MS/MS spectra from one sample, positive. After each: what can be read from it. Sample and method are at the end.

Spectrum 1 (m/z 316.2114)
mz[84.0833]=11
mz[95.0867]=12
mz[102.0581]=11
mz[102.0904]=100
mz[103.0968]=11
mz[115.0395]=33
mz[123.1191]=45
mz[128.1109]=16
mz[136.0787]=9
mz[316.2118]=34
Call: Ion formula probably C16H30NO5+. Retention time: 2.5 min.
Candidates for C16H29NO5 [M+H]+, with the chance of each: COC(=O)CCC(=O)OCCN1C(C)(C)CC(O)CC1(C)C: 38%; something else: 62%
Assigned peaks: m/z 316.2118 C16H30NO5+ precursor; m/z 115.0395 C5H7O3+; m/z 102.0904 C5H12NO+

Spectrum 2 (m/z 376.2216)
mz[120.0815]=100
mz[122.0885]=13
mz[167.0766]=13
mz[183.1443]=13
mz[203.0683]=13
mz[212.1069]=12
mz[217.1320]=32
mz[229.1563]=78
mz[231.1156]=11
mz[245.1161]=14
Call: Ion formula probably C20H30N3O4+. Retention time: 3.9 min.
Candidates for C20H29N3O4 [M+H]+, with the chance of each: CC(C)C(NC(=O)C1CCN(C(=O)C(N)Cc2ccccc2)CC1)C(=O)O: 20%; Phe-Pro-Ile, CCC(C)C(NC(=O)C1CCCN1C(=O)C(N)Cc1ccccc1)C(=O)O: 14%; something else: 66%
Assigned peaks: m/z 245.1161 C15H17O3+; m/z 231.1156 C18H15+; m/z 217.1320 C13H17N2O+; m/z 212.1069 C14H14NO+; m/z 203.0683 C12H11O3+; m/z 120.0815 C8H10N+

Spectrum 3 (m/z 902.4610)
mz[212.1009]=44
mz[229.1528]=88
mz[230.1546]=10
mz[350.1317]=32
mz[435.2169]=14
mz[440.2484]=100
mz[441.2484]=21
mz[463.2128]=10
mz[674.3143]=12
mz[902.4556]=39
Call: Tentatively CCC(C)C(NC(=O)C1CCCN1C(=O)C(CC(N)=O)NC(=O)C1CCCN1C(=O)C(NC(=O)C(CC(=O)O)NC(=O)C(CO)NC(=O)C(N)Cc1ccccc1)C(C)CC)C(=O)O or a related isomer (C42H63N9O13, [M+H]+). Class: Peptidomimetics. Retention time: 4.3 min.
Candidates for C42H63N9O13 [M+H]+, with the chance of each: CCC(C)C(NC(=O)C1CCCN1C(=O)C(CC(N)=O)NC(=O)C1CCCN1C(=O)C(NC(=O)C(CC(=O)O)NC(=O)C(CO)NC(=O)C(N)Cc1ccccc1)C(C)CC)C(=O)O: 28%; something else: 72%

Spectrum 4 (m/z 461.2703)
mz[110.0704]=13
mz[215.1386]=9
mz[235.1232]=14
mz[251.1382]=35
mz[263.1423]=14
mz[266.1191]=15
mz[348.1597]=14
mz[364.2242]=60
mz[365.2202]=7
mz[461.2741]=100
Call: Ion C22H38N4NaO5+, likely [M+Na]+ of C22H38N4O5; structure open. This scan alone may not settle the call. Retention time: 3.9 min.
Assigned peaks: m/z 461.2741 C22H38N4NaO5+ precursor; m/z 263.1423 C19H19O+; m/z 235.1232 C16H15N2+; m/z 110.0704 C5H8N3+

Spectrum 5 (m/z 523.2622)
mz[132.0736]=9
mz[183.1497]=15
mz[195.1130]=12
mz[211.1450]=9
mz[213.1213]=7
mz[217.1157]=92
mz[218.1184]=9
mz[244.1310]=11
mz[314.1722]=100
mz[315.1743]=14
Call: No confident match or formula. Retention time: 2.7 min.

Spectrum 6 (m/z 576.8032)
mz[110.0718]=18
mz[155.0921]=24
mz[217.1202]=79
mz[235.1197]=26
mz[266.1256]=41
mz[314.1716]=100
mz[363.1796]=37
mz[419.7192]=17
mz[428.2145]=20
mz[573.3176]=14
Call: Unassigned. Retention time: 2.6 min.

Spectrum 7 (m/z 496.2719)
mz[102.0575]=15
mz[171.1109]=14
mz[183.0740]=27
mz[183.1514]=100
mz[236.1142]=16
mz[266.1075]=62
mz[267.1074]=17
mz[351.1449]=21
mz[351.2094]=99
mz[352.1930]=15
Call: Ion formula probably C23H38N5O7+. This scan alone may not settle the call. Retention time: 3.8 min.
Assigned peaks: m/z 351.2094 C15H31N2O7+; m/z 267.1074 C11H15N4O4+; m/z 266.1075 C7H16N5O6+; m/z 236.1142 C10H14N5O2+

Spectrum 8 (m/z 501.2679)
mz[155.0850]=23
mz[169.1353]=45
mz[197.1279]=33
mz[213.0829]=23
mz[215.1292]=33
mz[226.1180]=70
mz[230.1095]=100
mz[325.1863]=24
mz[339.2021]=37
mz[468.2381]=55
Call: By mass alone: 155.0850 C12H11+. Retention time: 4.2 min.

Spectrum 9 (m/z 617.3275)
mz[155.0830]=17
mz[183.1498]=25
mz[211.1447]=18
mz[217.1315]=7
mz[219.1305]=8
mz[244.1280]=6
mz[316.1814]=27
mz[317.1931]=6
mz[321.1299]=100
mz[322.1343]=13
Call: Ion C30H45N6O8+, likely [M+H]+ of C30H44N6O8; structure open. Class: Polypeptides. This scan alone may not settle the call. Retention time: 4.0 min.
Assigned peaks: m/z 244.1280 C10H18N3O4+; m/z 217.1315 C13H17N2O+; m/z 211.1447 C11H19N2O2+; m/z 183.1498 C10H19N2O+

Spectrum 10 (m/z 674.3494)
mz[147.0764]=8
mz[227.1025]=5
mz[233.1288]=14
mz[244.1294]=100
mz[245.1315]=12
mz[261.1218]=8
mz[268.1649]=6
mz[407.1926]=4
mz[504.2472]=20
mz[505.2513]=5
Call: Tentatively CC(N)C(=O)NC(C(=O)N1CCCC1C(=O)NC(Cc1ccc(O)cc1)C(=O)N1CCCC1C(=O)NC(CCC(N)=O)C(=O)O)C(C)C or a related isomer (C32H47N7O9, [M+H]+). Retention time: 3.0 min.
Candidates for C32H47N7O9 [M+H]+, with the chance of each: CC(N)C(=O)NC(C(=O)N1CCCC1C(=O)NC(Cc1ccc(O)cc1)C(=O)N1CCCC1C(=O)NC(CCC(N)=O)C(=O)O)C(C)C: 51%; something else: 49%
Assigned peaks: m/z 268.1649 C13H22N3O3+; m/z 261.1218 C14H17N2O3+; m/z 233.1288 C13H17N2O2+; m/z 147.0764 C5H11N2O3+

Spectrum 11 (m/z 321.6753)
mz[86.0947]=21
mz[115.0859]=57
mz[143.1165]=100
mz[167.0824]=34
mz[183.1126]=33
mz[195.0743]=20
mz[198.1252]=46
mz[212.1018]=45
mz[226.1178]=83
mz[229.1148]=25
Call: By mass alone: 115.0859 C5H11N2O+, 86.0947 C5H12N+. Possible markers: 86.0947 (leucine or isoleucine immonium). Retention time: 3.4 min.

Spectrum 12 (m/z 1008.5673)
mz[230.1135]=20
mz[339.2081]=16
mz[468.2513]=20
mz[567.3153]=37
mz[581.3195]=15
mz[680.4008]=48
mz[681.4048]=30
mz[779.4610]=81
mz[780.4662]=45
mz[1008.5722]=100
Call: Tentatively CCC(C)C(NC(=O)C(CCC(=O)O)NC(=O)C(CC(C)C)NC(=O)C(CCC(N)=O)NC(=O)C1CCCN1C(=O)C(N)C(C)C)C(=O)NC(C(=O)N1CCCC1C(=O)NC(CC(N)=O)C(=O)O)C(C)C or a related isomer (C46H77N11O14, [M+H]+). Retention time: 4.3 min.
Candidates for C46H77N11O14 [M+H]+, with the chance of each: CCC(C)C(NC(=O)C(CCC(=O)O)NC(=O)C(CC(C)C)NC(=O)C(CCC(N)=O)NC(=O)C1CCCN1C(=O)C(N)C(C)C)C(=O)NC(C(=O)N1CCCC1C(=O)NC(CC(N)=O)C(=O)O)C(C)C: 59%; something else: 41%

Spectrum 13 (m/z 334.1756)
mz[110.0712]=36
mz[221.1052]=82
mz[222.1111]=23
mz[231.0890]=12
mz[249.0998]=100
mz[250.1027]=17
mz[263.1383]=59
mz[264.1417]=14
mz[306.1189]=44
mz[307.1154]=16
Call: Tentatively Ala-Pro-Phe, CC(N)C(=O)N1CCCC1C(=O)NC(Cc1ccccc1)C(=O)O or a related isomer (C17H23N3O4, [M+H]+). Retention time: 2.7 min.
Candidates for C17H23N3O4 [M+H]+, with the chance of each: Ala-Pro-Phe, CC(N)C(=O)N1CCCC1C(=O)NC(Cc1ccccc1)C(=O)O: 60%; something else: 40%
Assigned peaks: m/z 263.1383 C14H19N2O3+ loss of C3H5NO; m/z 249.0998 C16H13N2O+ loss of CH11NO3; m/z 231.0890 C16H11N2+; m/z 221.1052 C15H13N2+; m/z 110.0712 C5H8N3+

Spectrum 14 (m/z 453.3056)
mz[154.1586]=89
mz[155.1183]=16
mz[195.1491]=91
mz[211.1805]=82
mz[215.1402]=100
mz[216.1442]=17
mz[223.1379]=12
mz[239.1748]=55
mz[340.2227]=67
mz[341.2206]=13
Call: Ion C23H41N4O5+, likely [M+H]+ of C23H40N4O5; structure open. Retention time: 4.2 min.
Assigned peaks: m/z 341.2206 C21H29N2O2+; m/z 239.1748 C13H23N2O2+; m/z 223.1379 C7H19N4O4+; m/z 211.1805 C12H23N2O+; m/z 195.1491 C11H19N2O+; m/z 155.1183 C8H15N2O+; m/z 154.1586 C10H20N+

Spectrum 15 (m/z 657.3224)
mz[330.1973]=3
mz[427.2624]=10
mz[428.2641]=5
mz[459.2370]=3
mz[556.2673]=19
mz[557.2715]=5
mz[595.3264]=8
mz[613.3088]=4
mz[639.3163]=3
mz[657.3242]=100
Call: Ion C30H46N6NaO9+, likely [M+Na]+ of C30H46N6O9; structure open. Another ion of the same compound would help confirm this. Retention time: 3.6 min.

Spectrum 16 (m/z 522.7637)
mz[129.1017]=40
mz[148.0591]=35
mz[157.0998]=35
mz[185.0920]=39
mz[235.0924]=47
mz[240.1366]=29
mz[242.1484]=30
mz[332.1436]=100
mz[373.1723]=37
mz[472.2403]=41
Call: Not annotated. Retention time: 2.5 min.

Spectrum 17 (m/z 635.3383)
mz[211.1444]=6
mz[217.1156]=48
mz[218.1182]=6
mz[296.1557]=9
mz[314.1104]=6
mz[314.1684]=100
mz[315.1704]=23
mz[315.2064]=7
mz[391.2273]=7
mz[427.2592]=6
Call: Ion C30H47N6O9+, likely [M+H]+ of C30H46N6O9; structure open. Retention time: 3.5 min.
Candidates for C30H46N6O9 [M+H]+, with the chance of each: CC(C)CC(NC(=O)C1CCCN1C(=O)C1CCC(=O)N1)C(=O)N1CCCC1C(=O)N1CCCC1C(=O)NC(C(=O)O)C(C)O (in silico): 13%; CCC(C)C(NC(=O)C1CCCN1C(=O)C1CCC(=O)N1)C(=O)N1CCCC1C(=O)N1CCCC1C(=O)NC(C(=O)O)C(C)O (in silico): 3%; something else: 84%
Assigned peaks: m/z 314.1684 C14H24N3O5+; m/z 296.1557 C9H22N5O6+; m/z 211.1444 C11H19N2O2+

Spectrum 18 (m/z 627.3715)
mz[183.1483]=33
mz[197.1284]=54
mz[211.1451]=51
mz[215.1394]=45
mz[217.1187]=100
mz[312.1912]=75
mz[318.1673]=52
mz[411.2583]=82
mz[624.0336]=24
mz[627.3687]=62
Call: Tentatively CCC(C)C(NC(=O)C1CCCN1C(=O)C(N)C(C)C)C(=O)NC(C(=O)N1CCCC1C(=O)NC(C(=O)O)C(C)O)C(C)O or a related isomer (C29H50N6O9, [M+H]+). Retention time: 2.9 min.
Candidates for C29H50N6O9 [M+H]+, with the chance of each: CCC(C)C(NC(=O)C1CCCN1C(=O)C(N)C(C)C)C(=O)NC(C(=O)N1CCCC1C(=O)NC(C(=O)O)C(C)O)C(C)O: 38%; CC(C)CC(NC(=O)C1CCCN1C(=O)C(N)C(C)C)C(=O)NC(C(=O)N1CCCC1C(=O)NC(C(=O)O)C(C)O)C(C)O (in silico): 4%; something else: 58%
Assigned peaks: m/z 627.3687 C29H51N6O9+ precursor; m/z 312.1912 C15H26N3O4+; m/z 215.1394 C10H19N2O3+; m/z 197.1284 C10H17N2O2+; m/z 183.1483 C10H19N2O+

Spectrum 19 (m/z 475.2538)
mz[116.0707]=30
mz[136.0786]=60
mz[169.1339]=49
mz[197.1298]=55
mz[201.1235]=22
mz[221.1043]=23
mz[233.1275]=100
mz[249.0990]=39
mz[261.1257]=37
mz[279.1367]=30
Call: Ion C24H35N4O6+, likely [M+H]+ of C24H34N4O6; structure open. This scan alone may not settle the call. Retention time: 3.2 min.
Candidates for C24H34N4O6 [M+H]+, with the chance of each: CC(C)C(N)C(=O)N1CCCC1C(=O)NC(Cc1ccc(O)cc1)C(=O)N1CCCC1C(=O)O (in silico): 17%; something else: 83%
Assigned peaks: m/z 279.1367 C19H19O2+; m/z 261.1257 C19H17O+; m/z 233.1275 C13H17N2O2+; m/z 201.1235 C9H17N2O3+; m/z 197.1298 C15H17+; m/z 169.1339 C9H17N2O+; m/z 116.0707 C5H10NO2+

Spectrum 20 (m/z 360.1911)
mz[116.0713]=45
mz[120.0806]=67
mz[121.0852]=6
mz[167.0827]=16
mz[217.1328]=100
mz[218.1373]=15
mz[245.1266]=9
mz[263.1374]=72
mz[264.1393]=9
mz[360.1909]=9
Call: Tentatively Pro-Phe-Pro, O=C(NC(Cc1ccccc1)C(=O)N1CCCC1C(=O)O)C1CCCN1 or a related isomer (C19H25N3O4, [M+H]+). Class: Polypeptides. Retention time: 3.0 min.
Candidates for C19H25N3O4 [M+H]+, with the chance of each: Pro-Phe-Pro, O=C(NC(Cc1ccccc1)C(=O)N1CCCC1C(=O)O)C1CCCN1: 57%; Phe-Pro-Pro, NC(Cc1ccccc1)C(=O)N1CCCC1C(=O)N1CCCC1C(=O)O: 8%; something else: 35%
Assigned peaks: m/z 360.1909 C19H26N3O4+ precursor; m/z 263.1374 C14H19N2O3+ loss of C5H7NO; m/z 245.1266 C14H17N2O2+; m/z 217.1328 C13H17N2O+; m/z 120.0806 C8H10N+; m/z 116.0713 C5H10NO2+

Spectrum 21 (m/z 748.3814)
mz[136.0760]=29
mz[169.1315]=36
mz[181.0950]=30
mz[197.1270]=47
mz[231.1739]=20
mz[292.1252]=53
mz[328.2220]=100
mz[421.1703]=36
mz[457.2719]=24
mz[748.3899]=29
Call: Tentatively CC(C)CC(NC(=O)C(NC(=O)C1CCCN1C(=O)C(CCC(=O)O)NC(=O)C(CCC(N)=O)NC(=O)C(N)Cc1ccc(O)cc1)C(C)C)C(=O)O or a related isomer (C35H53N7O11, [M+H]+). Retention time: 3.8 min.
Candidates for C35H53N7O11 [M+H]+, with the chance of each: CC(C)CC(NC(=O)C(NC(=O)C1CCCN1C(=O)C(CCC(=O)O)NC(=O)C(CCC(N)=O)NC(=O)C(N)Cc1ccc(O)cc1)C(C)C)C(=O)O: 50%; something else: 50%
Assigned peaks: m/z 748.3899 C35H54N7O11+ precursor; m/z 231.1739 C16H23O+; m/z 197.1270 C10H17N2O2+; m/z 136.0760 C8H10NO+

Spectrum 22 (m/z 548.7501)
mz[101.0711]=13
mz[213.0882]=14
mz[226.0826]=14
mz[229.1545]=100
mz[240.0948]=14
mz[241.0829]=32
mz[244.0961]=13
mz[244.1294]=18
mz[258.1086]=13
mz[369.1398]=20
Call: By mass alone: 101.0711 C4H9N2O+. Retention time: 3.1 min.

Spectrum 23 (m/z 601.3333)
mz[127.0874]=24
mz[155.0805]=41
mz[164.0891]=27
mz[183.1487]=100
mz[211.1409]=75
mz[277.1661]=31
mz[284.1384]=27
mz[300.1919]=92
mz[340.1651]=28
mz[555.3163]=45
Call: Ion C30H45N6O7+, likely [M+H]+ of C30H44N6O7; structure open. Retention time: 4.2 min.
Assigned peaks: m/z 340.1651 C19H22N3O3+; m/z 284.1384 C16H18N3O2+; m/z 183.1487 C10H19N2O+; m/z 155.0805 C7H11N2O2+

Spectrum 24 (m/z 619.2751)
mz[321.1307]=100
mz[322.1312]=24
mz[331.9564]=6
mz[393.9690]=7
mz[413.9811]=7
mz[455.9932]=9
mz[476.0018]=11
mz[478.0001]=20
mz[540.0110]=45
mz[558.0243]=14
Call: Ion formula C30H44NaO12+; adduct and structure open. Retention time: 3.9 min.

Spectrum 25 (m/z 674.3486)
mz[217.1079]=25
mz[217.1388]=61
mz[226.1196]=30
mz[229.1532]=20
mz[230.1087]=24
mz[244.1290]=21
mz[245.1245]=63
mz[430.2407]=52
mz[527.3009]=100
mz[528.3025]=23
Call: Tentatively CC(C)C(NC(=O)C(CO)NC(=O)C(CCC(N)=O)NC(=O)C1CCCN1C(=O)C1CCCN1C(=O)C(N)Cc1ccccc1)C(=O)O or a related isomer (C32H47N7O9, [M+H]+). This scan alone may not settle the call. Retention time: 3.9 min.
Candidates for C32H47N7O9 [M+H]+, with the chance of each: CC(C)C(NC(=O)C(CO)NC(=O)C(CCC(N)=O)NC(=O)C1CCCN1C(=O)C1CCCN1C(=O)C(N)Cc1ccccc1)C(=O)O: 67%; something else: 33%
Assigned peaks: m/z 229.1532 C11H21N2O3+; m/z 217.1388 C7H17N6O2+; m/z 217.1079 C11H13N4O+

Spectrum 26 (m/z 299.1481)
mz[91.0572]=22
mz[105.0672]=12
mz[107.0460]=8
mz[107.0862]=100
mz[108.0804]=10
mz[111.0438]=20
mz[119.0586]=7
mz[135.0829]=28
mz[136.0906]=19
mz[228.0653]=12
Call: Ion C15H23O6+, likely [M+H]+ of C15H22O6; structure open. This scan alone may not settle the call. Retention time: 3.9 min.
Assigned peaks: m/z 111.0438 C6H7O2+; m/z 107.0862 C8H11+

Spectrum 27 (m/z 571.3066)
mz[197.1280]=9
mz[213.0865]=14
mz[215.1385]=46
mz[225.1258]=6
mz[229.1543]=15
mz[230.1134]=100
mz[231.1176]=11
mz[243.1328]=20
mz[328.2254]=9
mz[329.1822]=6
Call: Tentatively CCC(C)C(NC(=O)C(N)CCC(=O)O)C(=O)NC(C(=O)N1CCCC1C(=O)NC(CC(N)=O)C(=O)O)C(C)C or a related isomer (C25H42N6O9, [M+H]+). Retention time: 2.6 min.
Candidates for C25H42N6O9 [M+H]+, with the chance of each: CCC(C)C(NC(=O)C(N)CCC(=O)O)C(=O)NC(C(=O)N1CCCC1C(=O)NC(CC(N)=O)C(=O)O)C(C)C: 18%; something else: 82%
Assigned peaks: m/z 328.2254 C21H30NO2+; m/z 230.1134 C9H16N3O4+; m/z 229.1543 C11H21N2O3+; m/z 225.1258 C16H17O+; m/z 215.1385 C10H19N2O3+; m/z 197.1280 C10H17N2O2+

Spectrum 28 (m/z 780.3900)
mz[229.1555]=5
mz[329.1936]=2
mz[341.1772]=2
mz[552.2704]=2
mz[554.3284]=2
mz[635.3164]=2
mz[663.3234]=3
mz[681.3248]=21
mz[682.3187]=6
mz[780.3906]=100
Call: Ion C37H55N7NaO10+, likely [M+Na]+ of C37H55N7O10; structure open. Another ion of the same compound would help confirm this. Retention time: 4.3 min.
Assigned peaks: m/z 780.3906 C37H55N7NaO10+ precursor; m/z 681.3248 C34H45N6O9+ loss of C3H10NNaO

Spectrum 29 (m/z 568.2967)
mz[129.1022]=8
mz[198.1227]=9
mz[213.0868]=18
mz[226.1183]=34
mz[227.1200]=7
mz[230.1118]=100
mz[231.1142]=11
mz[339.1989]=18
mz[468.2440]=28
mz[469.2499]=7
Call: Ion C26H42N5O9+, likely [M+H]+ of C26H41N5O9; structure open. This scan alone may not settle the call. Retention time: 4.0 min.
Assigned peaks: m/z 468.2440 C21H34N5O7+; m/z 230.1118 C9H16N3O4+; m/z 226.1183 C10H16N3O3+; m/z 213.0868 C9H13N2O4+; m/z 198.1227 C9H16N3O2+; m/z 129.1022 C6H13N2O+

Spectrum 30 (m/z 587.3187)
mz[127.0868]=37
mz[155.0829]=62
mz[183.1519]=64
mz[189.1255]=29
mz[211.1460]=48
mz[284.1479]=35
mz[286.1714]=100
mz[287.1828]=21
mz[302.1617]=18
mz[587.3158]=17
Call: Ion C29H43N6O7+, likely [M+H]+ of C29H42N6O7; structure open. Class: Polypeptides. This scan alone may not settle the call. Retention time: 4.2 min.
Assigned peaks: m/z 587.3158 C29H43N6O7+ precursor; m/z 286.1714 C8H24N5O6+; m/z 211.1460 C16H19+; m/z 189.1255 C13H17O+; m/z 127.0868 C6H11N2O+

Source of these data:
Organism or sample type: Staphylococcus aureus
Instrument: impact
This injection: strain: D712; time: 4.00 h; method: positive polarity, MS2; medium: RPMI + 10% LB
Title: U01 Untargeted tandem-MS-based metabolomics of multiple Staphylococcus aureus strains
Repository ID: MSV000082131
